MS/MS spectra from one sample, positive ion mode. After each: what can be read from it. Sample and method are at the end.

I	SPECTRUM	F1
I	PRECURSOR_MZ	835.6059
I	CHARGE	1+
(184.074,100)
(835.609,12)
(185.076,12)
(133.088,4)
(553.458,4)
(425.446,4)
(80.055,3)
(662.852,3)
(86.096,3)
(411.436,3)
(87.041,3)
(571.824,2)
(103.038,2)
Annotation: Tentatively the lipid PC 40:6 (C48H84NO8P, [M+H]+). What was isolated is the M+1 isotope of that ion. Confidence 0.69. tR 1008 s.

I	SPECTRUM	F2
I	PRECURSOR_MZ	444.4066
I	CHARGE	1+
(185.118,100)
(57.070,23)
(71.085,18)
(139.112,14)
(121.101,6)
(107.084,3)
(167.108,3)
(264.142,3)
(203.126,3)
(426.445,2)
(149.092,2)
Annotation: Formula candidates: C26H54NO4+ (score 0.76, explains 47%). If C26H54NO4+: peaks explained: 185.118 C10H17O3+, 139.112 C9H15O+, 121.101 C9H13+, 71.085 C5H11+, 57.070 C4H9+. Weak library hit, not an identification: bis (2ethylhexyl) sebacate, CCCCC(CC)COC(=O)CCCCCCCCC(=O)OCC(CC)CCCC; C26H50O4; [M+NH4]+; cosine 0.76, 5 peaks. tR 1046 s.

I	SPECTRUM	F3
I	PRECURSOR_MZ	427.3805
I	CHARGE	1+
(185.117,100) C10H17O3+
(139.111,29) C9H15O+
(71.085,26) C5H11+
(57.069,23) C4H9+
(99.062,14)
(283.280,13)
(121.101,12) C9H13+
(97.047,8)
(111.114,8)
(69.069,7)
(171.150,5)
(141.164,5) C10H21+
(107.085,4)
(339.345,4)
(113.078,4)
(297.295,4)
(149.095,4)
(97.103,4)
(284.281,3)
(81.071,3)
(101.078,3)
(87.061,3)
(157.125,3)
(113.134,3)
(123.079,2)
(85.100,2)
(186.001,2)
(272.921,2)
Annotation: Ion C26H51O4+, likely [M+H]+ of C26H50O4; structure open. Class: Fatty Acyls. A better scan would help confirm this. Confidence 0.87. tR 1045 s.

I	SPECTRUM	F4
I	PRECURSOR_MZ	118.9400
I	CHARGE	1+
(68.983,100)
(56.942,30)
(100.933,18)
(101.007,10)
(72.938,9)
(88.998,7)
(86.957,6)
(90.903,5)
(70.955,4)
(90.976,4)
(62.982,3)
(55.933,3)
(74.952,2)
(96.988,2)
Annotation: Likely inorganic or metal-containing ion. Confidence 0.80. tR 1263 s.

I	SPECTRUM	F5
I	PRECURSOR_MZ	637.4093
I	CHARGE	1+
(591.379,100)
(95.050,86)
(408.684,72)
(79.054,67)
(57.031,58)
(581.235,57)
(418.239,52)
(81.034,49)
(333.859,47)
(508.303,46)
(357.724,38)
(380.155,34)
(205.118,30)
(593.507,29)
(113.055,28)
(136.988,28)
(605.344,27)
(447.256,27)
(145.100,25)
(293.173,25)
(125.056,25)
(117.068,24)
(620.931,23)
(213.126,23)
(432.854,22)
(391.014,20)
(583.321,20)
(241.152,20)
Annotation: No confident formula. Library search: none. tR 1075 s.

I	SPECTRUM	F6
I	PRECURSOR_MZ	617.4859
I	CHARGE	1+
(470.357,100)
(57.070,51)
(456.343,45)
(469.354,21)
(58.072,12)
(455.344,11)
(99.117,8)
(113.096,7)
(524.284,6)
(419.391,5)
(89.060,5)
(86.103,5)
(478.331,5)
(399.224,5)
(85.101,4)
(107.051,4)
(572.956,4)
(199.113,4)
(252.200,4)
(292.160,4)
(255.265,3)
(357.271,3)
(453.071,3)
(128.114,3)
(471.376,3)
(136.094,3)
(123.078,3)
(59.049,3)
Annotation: No confident formula. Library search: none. tR 1070 s.

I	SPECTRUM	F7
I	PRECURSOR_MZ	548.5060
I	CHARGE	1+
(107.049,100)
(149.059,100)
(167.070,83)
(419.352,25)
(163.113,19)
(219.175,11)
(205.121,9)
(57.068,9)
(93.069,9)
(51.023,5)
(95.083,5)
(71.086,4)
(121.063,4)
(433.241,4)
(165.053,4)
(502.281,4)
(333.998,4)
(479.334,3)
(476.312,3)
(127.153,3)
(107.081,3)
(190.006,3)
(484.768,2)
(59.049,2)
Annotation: Ion formula C35H66NO3+; adduct and structure open. A better scan would help confirm this. tR 1082 s.

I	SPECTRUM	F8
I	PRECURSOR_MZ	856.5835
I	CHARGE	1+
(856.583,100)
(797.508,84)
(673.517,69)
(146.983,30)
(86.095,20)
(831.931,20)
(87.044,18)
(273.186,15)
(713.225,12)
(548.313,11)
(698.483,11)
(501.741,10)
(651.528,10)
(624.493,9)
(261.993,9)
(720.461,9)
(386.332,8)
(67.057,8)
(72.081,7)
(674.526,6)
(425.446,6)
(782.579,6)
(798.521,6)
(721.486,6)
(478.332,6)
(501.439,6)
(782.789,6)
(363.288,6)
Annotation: Precursor loses C3H9N to 797.508. No confident formula. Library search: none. tR 1020 s.

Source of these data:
Sample origin: Mus musculus
Mass spectrometer: 6545 Q-TOF LC/MS
Preparation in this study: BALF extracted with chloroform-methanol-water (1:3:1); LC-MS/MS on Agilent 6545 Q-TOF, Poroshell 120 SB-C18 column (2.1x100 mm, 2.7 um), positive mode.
This injection: latitude and longitude as deposited: 40.00 N, 83.02 W; extract: chloroform-methanol-water (1:3:1); health: ARDS model; material: bronchoalveolar lavage fluid; treatment: sham (no EV treatment)
Data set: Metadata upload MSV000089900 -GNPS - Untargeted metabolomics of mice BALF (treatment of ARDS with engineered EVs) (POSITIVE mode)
Keywords: BALF, Mouse, ARDS, Extracellular vesicles
